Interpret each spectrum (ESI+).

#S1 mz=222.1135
x: 56.966; I: 2
x: 58.066; I: 25; id: C3H8N+ (loss of C9H8O3)
x: 59.074; I: 2
x: 71.050; I: 2
x: 84.960; I: 2
x: 86.060; I: 2
x: 90.977; I: 2
x: 91.054; I: 9; id: C7H7+ (loss of C5H9NO3)
x: 93.070; I: 2
x: 95.049; I: 3
x: 105.034; I: 100; id: C7H5O+ (loss of C5H11NO2)
x: 105.070; I: 2
x: 106.037; I: 13
x: 107.049; I: 2
x: 107.086; I: 2
x: 111.969; I: 1
x: 119.049; I: 25; id: C8H7O+ (loss of C4H9NO2)
x: 119.086; I: 3
x: 121.065; I: 2
x: 131.049; I: 7; id: C9H7O+ (loss of C3H9NO2)
x: 133.101; I: 2
x: 135.044; I: 9; id: C8H7O2+ (loss of C4H9NO)
x: 137.060; I: 2
x: 145.101; I: 2
x: 147.044; I: 2
x: 149.023; I: 2
x: 161.133; I: 2
x: 163.039; I: 6; id: C9H7O3+ (loss of C3H9N)
x: 163.075; I: 11; id: C10H11O2+ (loss of C2H5NO)
x: 175.028; I: 2
x: 176.981; I: 11
x: 178.123; I: 22; id: C11H16NO+ (loss of CO2)
x: 180.066; I: 6; id: C9H10NO3+ (loss of C3H6)
x: 181.072; I: 37
x: 199.997; I: 13
x: 222.113; I: 50; id: C12H16NO3+ (precursor)
Call: The ion is C12H16NO3+. A better scan would help confirm this. RT 2.7 min.
Structure candidates for C12H16NO3 [M]+, most likely first: C[N+](C)(C)C(C(=O)O)C(=O)c1ccccc1 (in silico), p=0.13; none of these, p=0.87

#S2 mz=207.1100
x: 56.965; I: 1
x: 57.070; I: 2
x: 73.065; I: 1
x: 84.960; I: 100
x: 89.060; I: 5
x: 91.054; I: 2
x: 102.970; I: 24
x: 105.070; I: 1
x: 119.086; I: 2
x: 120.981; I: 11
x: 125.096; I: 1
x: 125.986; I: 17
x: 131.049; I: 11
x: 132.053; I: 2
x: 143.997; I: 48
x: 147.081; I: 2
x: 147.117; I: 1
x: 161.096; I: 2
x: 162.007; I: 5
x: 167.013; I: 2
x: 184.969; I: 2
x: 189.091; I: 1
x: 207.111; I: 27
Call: Tentative composition C9H16N2NaO2+. This ion alone may not settle the call. Some main peaks are unassigned, so the spectrum may be mixed. RT 2.7 min.

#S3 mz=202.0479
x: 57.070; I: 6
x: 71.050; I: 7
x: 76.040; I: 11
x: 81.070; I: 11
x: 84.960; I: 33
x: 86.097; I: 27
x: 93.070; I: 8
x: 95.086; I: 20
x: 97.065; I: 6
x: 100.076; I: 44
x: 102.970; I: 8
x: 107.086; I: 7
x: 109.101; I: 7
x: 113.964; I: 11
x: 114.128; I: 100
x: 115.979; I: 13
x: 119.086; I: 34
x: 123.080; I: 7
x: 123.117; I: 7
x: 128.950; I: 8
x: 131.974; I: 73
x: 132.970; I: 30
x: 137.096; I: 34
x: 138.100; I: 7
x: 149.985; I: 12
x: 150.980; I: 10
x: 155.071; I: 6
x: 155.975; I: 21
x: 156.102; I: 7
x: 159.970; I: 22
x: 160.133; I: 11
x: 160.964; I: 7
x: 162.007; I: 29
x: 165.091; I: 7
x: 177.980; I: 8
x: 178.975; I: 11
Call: Low-mass fragments fit 93.070 C7H9+, 76.040 C2H6NO2+, 71.050 C4H7O+. RT 2.7 min.

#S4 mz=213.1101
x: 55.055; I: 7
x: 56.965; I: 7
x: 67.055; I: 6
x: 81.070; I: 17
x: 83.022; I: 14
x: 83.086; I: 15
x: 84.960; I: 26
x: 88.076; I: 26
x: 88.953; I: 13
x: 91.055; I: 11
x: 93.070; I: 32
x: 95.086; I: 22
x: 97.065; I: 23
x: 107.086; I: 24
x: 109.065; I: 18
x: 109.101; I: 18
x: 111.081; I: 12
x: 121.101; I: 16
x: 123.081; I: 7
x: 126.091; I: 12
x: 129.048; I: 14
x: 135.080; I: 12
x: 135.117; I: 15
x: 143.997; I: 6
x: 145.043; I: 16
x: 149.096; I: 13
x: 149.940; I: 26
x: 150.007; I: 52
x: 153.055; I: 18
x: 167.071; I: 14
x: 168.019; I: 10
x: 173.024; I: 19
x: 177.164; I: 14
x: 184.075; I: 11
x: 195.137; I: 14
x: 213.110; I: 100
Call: Tentative composition C9H18NaO4+. The call may need more than this one scan. RT 2.7 min.

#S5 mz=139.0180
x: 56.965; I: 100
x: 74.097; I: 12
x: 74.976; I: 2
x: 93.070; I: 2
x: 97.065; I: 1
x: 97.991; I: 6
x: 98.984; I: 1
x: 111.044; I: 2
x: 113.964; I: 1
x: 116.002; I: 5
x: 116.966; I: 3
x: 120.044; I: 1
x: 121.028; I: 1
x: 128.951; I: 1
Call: Likely inorganic or metal-containing ion. RT 2.8 min.

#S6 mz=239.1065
x: 56.965; I: 3
x: 67.055; I: 4; id: C5H7+ (loss of C11H8O2)
x: 69.070; I: 3
x: 81.070; I: 5; id: C6H9+ (loss of C10H6O2)
x: 83.086; I: 3
x: 85.065; I: 4; id: C5H9O+ (loss of C11H6O)
x: 89.060; I: 34
x: 91.054; I: 9; id: C7H7+ (loss of C9H8O2)
x: 93.070; I: 3
x: 95.086; I: 4
x: 97.065; I: 4
x: 107.086; I: 5; id: C8H11+ (loss of C8H4O2)
x: 109.065; I: 4
x: 109.101; I: 3
x: 120.066; I: 3
x: 123.080; I: 4; id: C8H11O+ (loss of C8H4O)
x: 133.086; I: 14
x: 133.102; I: 5
x: 134.097; I: 5
x: 137.096; I: 3
x: 147.080; I: 4
x: 150.008; I: 4
x: 161.096; I: 3
x: 161.132; I: 3
x: 165.070; I: 14; id: C13H9+ (loss of C3H6O2)
x: 166.078; I: 10; id: C13H10+•
x: 175.112; I: 3
x: 178.078; I: 22; id: C14H10+•
x: 179.107; I: 5
x: 193.101; I: 100; id: C15H13+ (loss of CH2O2)
x: 193.159; I: 8
x: 194.105; I: 3
x: 203.143; I: 4
x: 221.118; I: 9
x: 221.153; I: 10
x: 239.107; I: 59; id: C16H15O2+ (precursor)
Call: Ion C16H15O2+, likely [M+H]+ of C16H14O2; structure open. RT 2.8 min.
Structure candidates, most likely first: Cicloprofen, CC(C(=O)O)c1ccc2c(c1)Cc1ccccc1-2 as [M+H]+, p=0.13; 2-[4-[hydroxy(phenyl)methyl]phenyl]propanoic acid, CC(C(=O)O)c1ccc(C(O)c2ccccc2)cc1 as [M+H-H2O]+, p=0.05; none of these, p=0.82

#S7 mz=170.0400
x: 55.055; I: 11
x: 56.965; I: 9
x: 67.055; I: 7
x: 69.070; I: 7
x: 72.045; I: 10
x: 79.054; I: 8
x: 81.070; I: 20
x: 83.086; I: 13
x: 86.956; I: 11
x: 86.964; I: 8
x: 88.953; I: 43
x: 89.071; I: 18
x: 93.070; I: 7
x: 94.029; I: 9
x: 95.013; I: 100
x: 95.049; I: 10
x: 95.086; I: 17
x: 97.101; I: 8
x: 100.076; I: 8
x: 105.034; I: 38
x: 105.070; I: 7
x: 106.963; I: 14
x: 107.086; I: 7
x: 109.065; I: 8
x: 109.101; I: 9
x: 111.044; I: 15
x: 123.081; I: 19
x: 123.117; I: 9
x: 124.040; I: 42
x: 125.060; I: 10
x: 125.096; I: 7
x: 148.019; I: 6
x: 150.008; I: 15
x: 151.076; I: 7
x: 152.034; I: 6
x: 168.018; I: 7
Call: Low-mass fragments fit 125.060 C7H9O2+, 111.044 C6H7O2+, 109.065 C7H9O+, 105.070 C8H9+, 95.049 C6H7O+, 95.013 C5H3O2+, 94.029 C5H4NO+, 93.070 C7H9+, 79.054 C6H7+, 67.055 C5H7+, 55.055 C4H7+. RT 2.8 min.

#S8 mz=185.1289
x: 81.070; I: 2
x: 83.086; I: 5; id: C6H11+ (loss of C3H6N2O2)
x: 84.960; I: 41
x: 98.060; I: 6; id: C5H8NO+ (loss of C4H9NO)
x: 100.076; I: 6; id: C5H10NO+ (loss of C4H7NO)
x: 102.970; I: 10
x: 107.086; I: 1
x: 109.065; I: 3
x: 116.002; I: 1
x: 116.972; I: 1
x: 117.980; I: 2
x: 120.981; I: 4
x: 121.101; I: 1
x: 125.107; I: 26; id: C7H13N2+ (loss of C2H4O2)
x: 125.986; I: 3
x: 126.091; I: 100; id: C7H12NO+ (loss of C2H5NO)
x: 127.095; I: 2
x: 134.013; I: 2
x: 143.118; I: 14; id: C7H15N2O+ (loss of C2H2O)
x: 143.997; I: 8
x: 153.055; I: 1
x: 162.008; I: 7
x: 163.002; I: 1
x: 185.129; I: 20; id: C9H17N2O2+ (precursor)
Call: Ion C9H17N2O2+, likely [M+H]+ of C9H16N2O2; structure open. RT 2.8 min.
Structure candidates for C9H16N2O2 [M+H]+, most likely first: N-[3-(2-oxopyrrolidin-1-yl)propyl]acetamide, CC(=O)NCCCN1CCCC1=O, p=0.51; none of these, p=0.49

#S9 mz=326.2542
x: 57.034; I: 7; id: C3H5O+
x: 59.050; I: 100; id: C3H7O+
x: 60.053; I: 1
x: 99.080; I: 2
x: 115.075; I: 1
x: 117.091; I: 35; id: C6H13O2+
x: 175.133; I: 9; id: C9H19O3+ (loss of C6H17NO3)
x: 193.143; I: 1
x: 251.184; I: 1
x: 262.930; I: 1
x: 280.939; I: 1
x: 286.000; I: 7
x: 304.010; I: 5
x: 309.227; I: 13; id: C15H33O6+ (loss of NH3)
Call: [M+NH4]+ of C15H32O6, probably PPG (5), CC(O)COC(C)COC(C)COC(C)COC(C)CO. Likely class: Organooxygen compounds. RT 2.8 min.
Structure candidates for C15H32O6 [M+NH4]+, most likely first: PPG (5), CC(O)COC(C)COC(C)COC(C)COC(C)CO, p=0.70; OCCCOCCCOCCCOCCCOCCCO, p=0.09; CC(O)COCC(C)OC(C)COCC(C)OC(C)CO, p=0.03; none of these, p=0.18

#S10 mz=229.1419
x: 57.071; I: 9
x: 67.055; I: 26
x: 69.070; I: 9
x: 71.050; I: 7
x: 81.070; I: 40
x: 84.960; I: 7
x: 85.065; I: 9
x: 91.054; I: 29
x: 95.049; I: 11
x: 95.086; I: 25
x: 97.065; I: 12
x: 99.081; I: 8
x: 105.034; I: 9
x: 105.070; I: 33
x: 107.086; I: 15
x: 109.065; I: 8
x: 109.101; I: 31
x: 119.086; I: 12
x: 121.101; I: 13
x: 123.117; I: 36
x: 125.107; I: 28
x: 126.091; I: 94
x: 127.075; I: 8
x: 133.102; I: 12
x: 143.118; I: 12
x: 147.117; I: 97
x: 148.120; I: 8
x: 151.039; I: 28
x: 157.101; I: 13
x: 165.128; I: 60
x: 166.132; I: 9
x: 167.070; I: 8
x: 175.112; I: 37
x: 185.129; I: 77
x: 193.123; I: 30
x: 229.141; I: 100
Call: Low-mass fragments fit 127.075 C7H11O2+, 125.107 C7H13N2+, 123.117 C9H15+, 121.101 C9H13+, 109.101 C8H13+, 109.065 C7H9O+, 107.086 C8H11+, 99.081 C6H11O+, 95.086 C7H11+, 95.049 C6H7O+, 85.065 C5H9O+, 81.070 C6H9+, 71.050 C4H7O+, 69.070 C5H9+, 57.071 C4H9+. RT 2.8 min.

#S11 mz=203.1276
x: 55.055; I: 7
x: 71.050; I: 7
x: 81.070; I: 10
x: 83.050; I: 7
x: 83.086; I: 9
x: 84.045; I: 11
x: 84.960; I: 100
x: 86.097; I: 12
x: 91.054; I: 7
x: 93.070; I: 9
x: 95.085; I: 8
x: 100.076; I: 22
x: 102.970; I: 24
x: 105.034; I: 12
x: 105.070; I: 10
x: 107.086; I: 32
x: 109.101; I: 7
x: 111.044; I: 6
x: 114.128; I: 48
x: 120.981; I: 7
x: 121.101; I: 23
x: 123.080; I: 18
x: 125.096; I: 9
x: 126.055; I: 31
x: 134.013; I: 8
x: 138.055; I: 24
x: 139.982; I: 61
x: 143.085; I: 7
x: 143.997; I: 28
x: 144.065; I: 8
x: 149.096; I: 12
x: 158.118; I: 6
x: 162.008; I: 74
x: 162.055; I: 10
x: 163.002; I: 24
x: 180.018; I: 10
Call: Neutral losses: 3 H2O to 149.096. Low-mass fragments fit 158.118 C8H16NO2+, 144.065 C6H10NO3+, 125.096 C8H13O+, 109.101 C8H13+, 95.085 C7H11+, 86.097 C5H12N+, 83.086 C6H11+, 83.050 C5H7O+, 81.070 C6H9+, 71.050 C4H7O+, 55.055 C4H7+. RT 2.8 min.

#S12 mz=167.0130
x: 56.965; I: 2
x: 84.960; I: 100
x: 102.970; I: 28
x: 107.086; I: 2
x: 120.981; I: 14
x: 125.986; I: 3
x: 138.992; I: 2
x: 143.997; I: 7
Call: Likely inorganic or metal-containing ion. RT 2.8 min.

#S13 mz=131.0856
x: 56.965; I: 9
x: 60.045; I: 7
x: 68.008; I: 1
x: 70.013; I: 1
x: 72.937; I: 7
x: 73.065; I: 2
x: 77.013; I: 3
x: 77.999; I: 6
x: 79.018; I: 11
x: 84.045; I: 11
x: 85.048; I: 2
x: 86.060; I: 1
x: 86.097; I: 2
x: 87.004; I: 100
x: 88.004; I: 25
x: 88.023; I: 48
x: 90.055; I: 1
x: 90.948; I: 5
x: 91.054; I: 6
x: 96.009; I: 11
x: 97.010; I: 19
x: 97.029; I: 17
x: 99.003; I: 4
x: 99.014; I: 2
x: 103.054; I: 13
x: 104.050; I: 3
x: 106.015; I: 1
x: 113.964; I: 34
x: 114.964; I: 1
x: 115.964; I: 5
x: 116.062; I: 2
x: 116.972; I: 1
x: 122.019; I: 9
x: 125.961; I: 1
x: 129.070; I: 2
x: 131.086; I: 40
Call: Tentative composition C10H11+. A better scan would help confirm this. Some main peaks are unassigned, so the spectrum may be mixed. RT 2.9 min.

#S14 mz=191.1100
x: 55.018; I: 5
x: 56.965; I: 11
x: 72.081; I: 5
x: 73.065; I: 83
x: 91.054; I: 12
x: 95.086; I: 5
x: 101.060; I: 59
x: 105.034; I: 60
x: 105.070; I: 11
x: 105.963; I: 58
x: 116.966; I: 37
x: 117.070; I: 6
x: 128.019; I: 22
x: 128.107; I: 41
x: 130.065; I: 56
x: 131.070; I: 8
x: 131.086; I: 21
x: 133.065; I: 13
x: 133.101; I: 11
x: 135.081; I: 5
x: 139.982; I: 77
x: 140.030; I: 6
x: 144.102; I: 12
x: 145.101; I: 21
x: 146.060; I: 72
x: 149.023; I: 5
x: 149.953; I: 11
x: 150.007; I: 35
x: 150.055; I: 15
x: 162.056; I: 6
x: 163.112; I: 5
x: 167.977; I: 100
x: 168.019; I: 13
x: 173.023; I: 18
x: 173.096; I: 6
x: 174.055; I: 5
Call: Low-mass fragments fit 128.107 C7H14NO+, 101.060 C5H9O2+, 73.065 C4H9O+. RT 2.9 min.

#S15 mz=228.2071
x: 57.070; I: 9; id: C4H9+ (loss of C8H17N3O)
x: 67.055; I: 10; id: C5H7+ (loss of C7H19N3O)
x: 69.070; I: 9; id: C5H9+ (loss of C7H17N3O)
x: 72.081; I: 100; id: C4H10N+ (loss of C8H16N2O)
x: 79.055; I: 9; id: C6H7+ (loss of C6H19N3O)
x: 81.070; I: 28; id: C6H9+ (loss of C6H17N3O)
x: 83.086; I: 8; id: C6H11+ (loss of C6H15N3O)
x: 91.055; I: 8; id: C7H7+ (loss of C5H19N3O)
x: 93.070; I: 7; id: C7H9+ (loss of C5H17N3O)
x: 95.086; I: 7; id: C7H11+ (loss of C5H15N3O)
x: 97.065; I: 7; id: C6H9O+ (loss of C6H17N3)
x: 99.044; I: 7
x: 102.971; I: 7
x: 105.033; I: 9; id: C7H5O+ (loss of C5H21N3)
x: 105.070; I: 11; id: C8H9+ (loss of C4H17N3O)
x: 107.086; I: 22; id: C8H11+ (loss of C4H15N3O)
x: 109.065; I: 7; id: C7H9O+ (loss of C5H17N3)
x: 109.101; I: 11; id: C8H13+ (loss of C4H13N3O)
x: 117.071; I: 8; id: C9H9+ (loss of C3H17N3O)
x: 119.086; I: 7; id: C9H11+ (loss of C3H15N3O)
x: 121.101; I: 20; id: C9H13+ (loss of C3H13N3O)
x: 123.117; I: 21; id: C9H15+ (loss of C3H11N3O)
x: 123.945; I: 7
x: 128.951; I: 7
x: 137.096; I: 7
x: 145.102; I: 8
x: 147.117; I: 49
x: 151.040; I: 11
x: 156.138; I: 60; id: C9H18NO+ (loss of C3H8N2)
x: 163.941; I: 31
x: 165.128; I: 33
x: 167.071; I: 21
x: 175.112; I: 12
x: 181.951; I: 25
x: 183.150; I: 50; id: C10H19N2O+ (loss of C2H7N)
x: 191.107; I: 7
Call: Tentative composition C12H26N3O+. A better scan would help confirm this. RT 2.9 min.

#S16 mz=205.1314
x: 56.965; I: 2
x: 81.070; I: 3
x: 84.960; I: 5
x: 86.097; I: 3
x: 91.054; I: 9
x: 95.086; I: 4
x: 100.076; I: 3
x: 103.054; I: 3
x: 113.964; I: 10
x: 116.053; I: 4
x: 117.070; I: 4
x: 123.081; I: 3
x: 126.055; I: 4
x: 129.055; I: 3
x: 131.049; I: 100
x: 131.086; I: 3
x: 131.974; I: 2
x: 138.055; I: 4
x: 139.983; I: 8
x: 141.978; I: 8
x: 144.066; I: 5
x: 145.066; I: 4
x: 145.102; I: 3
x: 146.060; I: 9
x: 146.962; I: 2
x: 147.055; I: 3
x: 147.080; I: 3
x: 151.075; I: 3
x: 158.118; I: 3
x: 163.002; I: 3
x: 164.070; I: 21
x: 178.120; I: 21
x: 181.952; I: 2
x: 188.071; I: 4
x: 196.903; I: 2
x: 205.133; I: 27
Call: The ion is C10H18N2NaO+. This ion alone may not settle the call. Some main peaks are unassigned, so the spectrum may be mixed. RT 2.9 min.

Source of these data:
Mass spectrometer: Q Exactive
Sample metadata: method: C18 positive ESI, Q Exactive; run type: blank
Project: Amerindians UrbanizationGradient
